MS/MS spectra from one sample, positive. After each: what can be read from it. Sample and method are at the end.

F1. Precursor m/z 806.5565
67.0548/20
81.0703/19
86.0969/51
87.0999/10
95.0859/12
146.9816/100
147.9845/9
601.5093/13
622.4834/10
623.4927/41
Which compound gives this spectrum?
By mass alone: 86.0969 C5H12N+, 81.0703 C6H9+, 67.0548 C5H7+. Retention 6.7 min.

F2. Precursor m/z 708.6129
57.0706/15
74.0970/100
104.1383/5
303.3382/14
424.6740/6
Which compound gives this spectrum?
Ion formula probably C43H82NO6+. Estimated probability 0.64. Retention 6.8 min.

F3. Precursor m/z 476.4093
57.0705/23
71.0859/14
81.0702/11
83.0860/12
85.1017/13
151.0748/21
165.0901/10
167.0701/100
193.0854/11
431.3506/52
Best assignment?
By mass alone: 85.1017 C6H13+, 71.0859 C5H11+, 57.0705 C4H9+. Retention 6.9 min.

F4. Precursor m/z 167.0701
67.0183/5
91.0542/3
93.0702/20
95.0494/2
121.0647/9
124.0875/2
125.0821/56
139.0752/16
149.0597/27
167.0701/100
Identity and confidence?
Neutral losses: H2O to 149.0597, CO to 139.0752, CH2O2 to 121.0647, C2H2O3 to 93.0702. Fragment formulas: 149.0597 C9H9O2+, 139.0752 C8H11O2+, 121.0647 C8H9O+, 93.0702 C7H9+, 91.0542 C7H7+, 67.0183 C4H3O+. Ion formula C9H11O3+; adduct and structure open. Estimated probability 1.00. Retention 6.9 min.
Chance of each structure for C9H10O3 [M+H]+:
CC1=C(C)C(O)=C(C)C(=O)C1=O 0.07
5-(hydroxymethyl)-2,3-dimethylcyclohexa-2,5-diene-1,4-dione, CC1=C(C)C(=O)C(CO)=CC1=O 0.03
other 0.90

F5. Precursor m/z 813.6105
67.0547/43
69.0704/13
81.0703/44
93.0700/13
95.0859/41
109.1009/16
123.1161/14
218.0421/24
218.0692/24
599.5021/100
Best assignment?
By mass alone: 95.0859 C7H11+, 81.0703 C6H9+, 67.0547 C5H7+. Retention 6.9 min.

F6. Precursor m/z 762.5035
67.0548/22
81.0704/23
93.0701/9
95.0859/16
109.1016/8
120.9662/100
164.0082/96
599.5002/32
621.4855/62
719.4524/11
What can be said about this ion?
Neutral losses: C2H8NO4P to 621.4855. Ion formula C41H74NNaO8P+; adduct and structure open. Class: Glycerophospholipids. Estimated probability 0.94. Retention 7.0 min.

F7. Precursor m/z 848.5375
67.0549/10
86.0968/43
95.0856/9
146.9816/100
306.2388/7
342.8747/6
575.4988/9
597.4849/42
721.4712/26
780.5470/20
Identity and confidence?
By mass alone: 95.0856 C7H11+, 86.0968 C5H12N+. Commonly read as 86.0968 (leucine or isoleucine immonium), though other structures fit. Retention 7.2 min.

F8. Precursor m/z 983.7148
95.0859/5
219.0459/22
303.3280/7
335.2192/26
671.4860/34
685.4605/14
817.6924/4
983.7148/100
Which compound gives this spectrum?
Fragments: 671.4860 C39H68NaO7+, 335.2192 C18H32NaO4+, 95.0859 C7H11+. Ion formula probably C57H100NaO11+. Retention 7.4 min.

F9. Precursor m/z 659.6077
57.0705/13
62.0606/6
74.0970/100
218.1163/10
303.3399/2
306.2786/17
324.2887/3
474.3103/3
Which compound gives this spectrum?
By mass alone: 74.0970 C4H12N+, 62.0606 C2H8NO+. Formula candidates: C42H79N2O3+ 0.44. Retention 7.5 min.

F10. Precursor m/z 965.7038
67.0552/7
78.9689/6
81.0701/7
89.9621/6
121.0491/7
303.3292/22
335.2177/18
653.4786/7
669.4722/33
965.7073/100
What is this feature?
By mass alone: 81.0701 C6H9+. Retention 7.8 min.

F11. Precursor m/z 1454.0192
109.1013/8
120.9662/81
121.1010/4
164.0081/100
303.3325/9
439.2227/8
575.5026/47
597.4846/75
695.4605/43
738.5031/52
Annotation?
Ion formula C78H148N2NaO16P2+; adduct and structure open. Another ion of the same compound would help confirm this. Some main peaks are unassigned, so the spectrum may be mixed. Retention 8.0 min.

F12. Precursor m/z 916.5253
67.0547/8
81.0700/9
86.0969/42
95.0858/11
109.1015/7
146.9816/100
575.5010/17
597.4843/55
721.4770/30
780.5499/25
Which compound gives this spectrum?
By mass alone: 95.0858 C7H11+, 86.0969 C5H12N+, 81.0700 C6H9+. Commonly read as 86.0969 (leucine or isoleucine immonium), though other structures fit. Retention 8.0 min.

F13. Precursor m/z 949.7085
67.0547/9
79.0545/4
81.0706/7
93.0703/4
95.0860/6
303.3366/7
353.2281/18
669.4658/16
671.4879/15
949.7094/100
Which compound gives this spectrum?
By mass alone: 95.0860 C7H11+, 93.0703 C7H9+, 67.0547 C5H7+. Retention 8.0 min.

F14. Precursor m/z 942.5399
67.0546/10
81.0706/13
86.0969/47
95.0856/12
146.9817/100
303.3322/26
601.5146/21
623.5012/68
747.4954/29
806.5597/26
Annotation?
By mass alone: 95.0856 C7H11+, 86.0969 C5H12N+, 67.0546 C5H7+. Commonly read as 86.0969 (leucine or isoleucine immonium), though other structures fit. Retention 8.0 min.

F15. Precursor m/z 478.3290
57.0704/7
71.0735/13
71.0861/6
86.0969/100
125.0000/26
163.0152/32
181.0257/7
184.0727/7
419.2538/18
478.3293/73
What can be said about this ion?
Probably LPC 16:0, C24H50NO7P, as [M+H-H2O]+. Estimated probability 0.80. Retention 8.1 min.

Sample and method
Acquired on: Q Exactive HF
Study design: Non-targeted metabolomics of extracts from Streptomyces isolates, intended for natural product discovery in a teaching class. Extracts of several isolates are compared with a media blank and a QC mix.
Run type: medium control
Project: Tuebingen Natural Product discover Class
Tags: Natural compounds, Streptomyces
